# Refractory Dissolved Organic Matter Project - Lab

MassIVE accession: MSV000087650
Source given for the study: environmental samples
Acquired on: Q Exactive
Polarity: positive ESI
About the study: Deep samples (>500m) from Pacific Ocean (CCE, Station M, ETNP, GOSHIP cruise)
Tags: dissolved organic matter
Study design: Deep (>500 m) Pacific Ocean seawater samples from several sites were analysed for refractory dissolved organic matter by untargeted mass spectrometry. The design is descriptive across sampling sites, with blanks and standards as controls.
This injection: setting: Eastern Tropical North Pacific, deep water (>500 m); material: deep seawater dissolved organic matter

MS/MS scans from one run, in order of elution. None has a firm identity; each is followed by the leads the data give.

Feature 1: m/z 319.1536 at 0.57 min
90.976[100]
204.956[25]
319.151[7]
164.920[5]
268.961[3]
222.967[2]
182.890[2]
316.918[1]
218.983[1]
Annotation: The ion is C18H23O5+. A better scan would help confirm this. Some main peaks are unassigned, so the spectrum may be mixed.

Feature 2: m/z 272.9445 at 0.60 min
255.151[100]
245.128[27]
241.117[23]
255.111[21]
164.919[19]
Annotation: Reads as inorganic or metal-containing ion. A better scan would help confirm this. (p = 0.77)

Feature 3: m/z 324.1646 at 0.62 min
292.139[100] [C12H22NO7+ (loss of CH4O)]
306.154[53] [C13H24NO7+ (loss of H2O)]
130.086[48] [C6H12NO2+]
307.130[45]
192.138[29] [C12H18NO+]
274.128[25] [C12H20NO6+ (loss of CH6O2)]
293.144[25]
307.162[22]
293.113[16]
307.094[14]
Annotation: Ion formula probably C13H26NO8+. The call may need more than this one scan. (p = 0.60)

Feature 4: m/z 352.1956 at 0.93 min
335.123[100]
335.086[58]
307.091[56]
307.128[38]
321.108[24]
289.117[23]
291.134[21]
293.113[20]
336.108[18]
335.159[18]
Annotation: Ion formula probably C15H30NO8+. The call may need more than this one scan. Some main peaks are unassigned, so the spectrum may be mixed.

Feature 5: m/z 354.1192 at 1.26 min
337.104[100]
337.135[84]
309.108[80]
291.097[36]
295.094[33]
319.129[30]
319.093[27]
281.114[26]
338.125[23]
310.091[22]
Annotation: No annotation.

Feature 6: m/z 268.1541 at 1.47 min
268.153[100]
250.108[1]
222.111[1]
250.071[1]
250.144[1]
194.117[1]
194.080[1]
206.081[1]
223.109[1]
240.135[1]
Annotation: Ion formula probably C14H22NO4+.

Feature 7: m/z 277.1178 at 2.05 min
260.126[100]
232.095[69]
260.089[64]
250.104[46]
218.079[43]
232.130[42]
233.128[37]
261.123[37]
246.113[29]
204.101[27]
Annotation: Ion formula probably C14H17N2O4+.

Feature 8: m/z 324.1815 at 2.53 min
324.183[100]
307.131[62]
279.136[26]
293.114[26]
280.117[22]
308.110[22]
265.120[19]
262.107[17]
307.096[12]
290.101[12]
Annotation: No annotation.

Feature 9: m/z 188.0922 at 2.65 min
146.081[100] [C6H12NO3+ (loss of C2H2O)]
128.070[70] [C6H10NO2+ (loss of C2H4O2)]
156.065[61] [C7H10NO3+ (loss of CH4O)]
188.091[27] [C8H14NO4+ (precursor)]
114.054[19] [C5H8NO2+ (loss of C3H6O2)]
168.056[8]
96.044[4]
86.059[4]
142.049[4]
140.062[3]
Annotation: Likely formula C8H13NO4 ([M+H]+, ion C8H14NO4+). (p = 0.89).
Possible structures for C8H13NO4 [M+H]+ (probability): methyl (2S,4R)-1-acetyl-4-hydroxypyrrolidine-2-carboxylate, COC(=O)C1CC(O)CN1C(C)=O (5%); methyl (Z)-2-acetamido-4-methoxybut-2-enoate, COCC=C(NC(C)=O)C(=O)OC (5%); none of these (90%)

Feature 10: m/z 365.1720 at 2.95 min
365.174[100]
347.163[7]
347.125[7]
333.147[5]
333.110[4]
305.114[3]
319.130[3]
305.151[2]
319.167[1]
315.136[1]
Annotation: Losses from the precursor: C2H6O to 319.130, C2H4O2 to 305.151.

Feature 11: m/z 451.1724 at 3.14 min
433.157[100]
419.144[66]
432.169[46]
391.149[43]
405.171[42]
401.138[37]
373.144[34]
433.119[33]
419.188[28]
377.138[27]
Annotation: Ion formula probably C24H28NaO7+.

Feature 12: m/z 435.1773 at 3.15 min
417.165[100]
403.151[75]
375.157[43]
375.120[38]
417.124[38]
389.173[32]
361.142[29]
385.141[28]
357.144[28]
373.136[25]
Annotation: Losses from the precursor: H2O to 417.165, CH4O to 403.151.

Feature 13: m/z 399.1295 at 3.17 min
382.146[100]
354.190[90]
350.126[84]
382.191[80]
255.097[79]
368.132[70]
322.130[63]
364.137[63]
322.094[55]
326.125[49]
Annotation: No confident match or formula.

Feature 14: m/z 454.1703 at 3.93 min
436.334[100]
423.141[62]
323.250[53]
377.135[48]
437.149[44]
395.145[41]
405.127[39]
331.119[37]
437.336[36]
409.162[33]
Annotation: Ion formula probably C21H28NO10+. Another ion of the same compound would help confirm this.

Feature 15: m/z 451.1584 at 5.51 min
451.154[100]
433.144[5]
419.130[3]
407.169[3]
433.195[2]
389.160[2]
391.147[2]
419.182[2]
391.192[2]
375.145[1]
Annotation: Losses from the precursor: CH4O to 419.130, CO2 to 407.169.
